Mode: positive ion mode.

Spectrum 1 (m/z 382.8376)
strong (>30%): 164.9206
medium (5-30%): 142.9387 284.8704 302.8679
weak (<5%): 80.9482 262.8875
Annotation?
Reads as inorganic or metal-containing ion. (p = 0.80). Retention time: 0.8 min.

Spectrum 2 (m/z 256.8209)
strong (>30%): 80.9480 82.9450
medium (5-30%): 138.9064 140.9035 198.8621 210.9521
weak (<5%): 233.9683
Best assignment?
Reads as inorganic or metal-containing ion. (p = 0.80). Retention time: 0.7 min.

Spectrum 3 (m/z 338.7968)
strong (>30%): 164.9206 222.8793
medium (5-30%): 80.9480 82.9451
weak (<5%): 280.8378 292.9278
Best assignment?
Reads as inorganic or metal-containing ion. (p = 0.80). Retention time: 0.7 min.

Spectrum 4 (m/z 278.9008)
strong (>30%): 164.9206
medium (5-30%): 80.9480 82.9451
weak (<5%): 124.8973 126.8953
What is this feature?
Reads as inorganic or metal-containing ion. (p = 0.80). Retention time: 0.6 min.

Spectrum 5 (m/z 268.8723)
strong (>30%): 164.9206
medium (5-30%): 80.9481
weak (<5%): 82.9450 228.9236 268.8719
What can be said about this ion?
Reads as inorganic or metal-containing ion. (p = 0.80). Retention time: 0.7 min.

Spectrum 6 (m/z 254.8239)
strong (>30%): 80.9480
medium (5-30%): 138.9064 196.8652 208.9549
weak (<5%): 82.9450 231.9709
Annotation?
Reads as inorganic or metal-containing ion. (p = 0.80). Retention time: 0.7 min.

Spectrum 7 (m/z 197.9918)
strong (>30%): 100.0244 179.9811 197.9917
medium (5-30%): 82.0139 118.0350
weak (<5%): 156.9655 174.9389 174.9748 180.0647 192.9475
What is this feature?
Neutral losses: H2O to 179.9811, SO3 to 118.0350. Retention time: 0.8 min.

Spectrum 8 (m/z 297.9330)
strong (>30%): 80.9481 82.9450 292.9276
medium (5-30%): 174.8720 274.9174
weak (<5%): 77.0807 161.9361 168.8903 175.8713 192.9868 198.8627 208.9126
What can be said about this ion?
Reads as inorganic or metal-containing ion. (p = 0.80). Retention time: 0.6 min.

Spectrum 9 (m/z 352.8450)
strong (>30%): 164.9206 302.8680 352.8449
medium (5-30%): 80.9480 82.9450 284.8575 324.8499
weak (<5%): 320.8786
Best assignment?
Reads as inorganic or metal-containing ion. (p = 0.80). Retention time: 0.8 min.

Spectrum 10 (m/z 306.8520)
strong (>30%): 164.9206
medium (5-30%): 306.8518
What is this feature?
Reads as inorganic or metal-containing ion. (p = 0.80). Retention time: 0.8 min.

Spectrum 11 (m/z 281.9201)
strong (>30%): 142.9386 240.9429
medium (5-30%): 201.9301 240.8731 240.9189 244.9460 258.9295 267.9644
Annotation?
Reads as inorganic or metal-containing ion. (p = 0.80). Retention time: 0.8 min.

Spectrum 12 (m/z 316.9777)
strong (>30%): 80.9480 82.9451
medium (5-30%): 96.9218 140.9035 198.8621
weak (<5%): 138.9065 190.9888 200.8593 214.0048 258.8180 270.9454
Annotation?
Reads as inorganic or metal-containing ion. (p = 0.80). Retention time: 0.6 min.

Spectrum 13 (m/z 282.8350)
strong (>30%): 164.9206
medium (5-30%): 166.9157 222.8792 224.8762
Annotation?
Reads as inorganic or metal-containing ion. (p = 0.80). Retention time: 0.7 min.

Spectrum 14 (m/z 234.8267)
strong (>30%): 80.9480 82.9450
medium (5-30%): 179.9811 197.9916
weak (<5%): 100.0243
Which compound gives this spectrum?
Reads as inorganic or metal-containing ion. (p = 0.80). Retention time: 0.7 min.

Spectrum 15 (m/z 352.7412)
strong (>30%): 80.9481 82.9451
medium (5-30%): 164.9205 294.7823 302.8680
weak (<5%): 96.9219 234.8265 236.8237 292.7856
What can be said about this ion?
Reads as inorganic or metal-containing ion. (p = 0.80). Retention time: 0.7 min.

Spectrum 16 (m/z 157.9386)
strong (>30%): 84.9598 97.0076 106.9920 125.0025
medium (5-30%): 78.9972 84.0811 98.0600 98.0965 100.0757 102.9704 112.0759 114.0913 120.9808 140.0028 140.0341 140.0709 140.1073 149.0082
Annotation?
Not annotated. Retention time: 0.7 min.

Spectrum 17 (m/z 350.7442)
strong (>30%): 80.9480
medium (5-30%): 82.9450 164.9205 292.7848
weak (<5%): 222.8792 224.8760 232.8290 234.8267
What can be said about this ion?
Reads as inorganic or metal-containing ion. (p = 0.80). Retention time: 0.7 min.

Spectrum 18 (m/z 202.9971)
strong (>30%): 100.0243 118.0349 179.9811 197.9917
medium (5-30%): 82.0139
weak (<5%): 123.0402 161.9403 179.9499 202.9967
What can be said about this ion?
Likely magnesium adduct ion: MgC4H7N2O4S+. (p = 0.50). Retention time: 0.7 min.

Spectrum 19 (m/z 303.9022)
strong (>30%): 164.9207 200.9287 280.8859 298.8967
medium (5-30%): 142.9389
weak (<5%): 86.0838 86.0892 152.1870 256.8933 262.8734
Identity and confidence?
Reads as inorganic or metal-containing ion. (p = 0.80). Retention time: 0.8 min.

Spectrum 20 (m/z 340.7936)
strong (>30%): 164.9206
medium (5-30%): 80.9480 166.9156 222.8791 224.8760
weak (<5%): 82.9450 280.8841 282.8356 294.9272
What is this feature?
Reads as inorganic or metal-containing ion. (p = 0.80). Retention time: 0.7 min.

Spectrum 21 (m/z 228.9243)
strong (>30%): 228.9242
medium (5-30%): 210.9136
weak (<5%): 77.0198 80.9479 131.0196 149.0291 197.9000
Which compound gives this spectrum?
Reads as inorganic or metal-containing ion. (p = 0.80). Retention time: 0.8 min.

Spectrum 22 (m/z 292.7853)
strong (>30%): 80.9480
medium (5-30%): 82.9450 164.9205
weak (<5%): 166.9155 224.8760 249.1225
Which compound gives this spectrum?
Reads as inorganic or metal-containing ion. (p = 0.80). Retention time: 0.7 min.

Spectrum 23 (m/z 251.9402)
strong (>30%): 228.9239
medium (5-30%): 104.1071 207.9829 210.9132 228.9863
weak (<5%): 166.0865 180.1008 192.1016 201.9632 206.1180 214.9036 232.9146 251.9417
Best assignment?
Reads as inorganic or metal-containing ion. (p = 0.80). Retention time: 0.8 min.

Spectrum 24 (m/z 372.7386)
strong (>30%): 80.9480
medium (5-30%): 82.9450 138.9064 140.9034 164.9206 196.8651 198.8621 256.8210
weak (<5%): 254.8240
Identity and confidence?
Reads as inorganic or metal-containing ion. (p = 0.80). Retention time: 0.7 min.

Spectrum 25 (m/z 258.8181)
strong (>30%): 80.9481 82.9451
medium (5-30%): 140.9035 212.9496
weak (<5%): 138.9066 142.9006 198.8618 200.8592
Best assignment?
Reads as inorganic or metal-containing ion. (p = 0.80). Retention time: 0.7 min.

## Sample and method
Source given for the study: environmental samples
Acquired on: Q Exactive
Material: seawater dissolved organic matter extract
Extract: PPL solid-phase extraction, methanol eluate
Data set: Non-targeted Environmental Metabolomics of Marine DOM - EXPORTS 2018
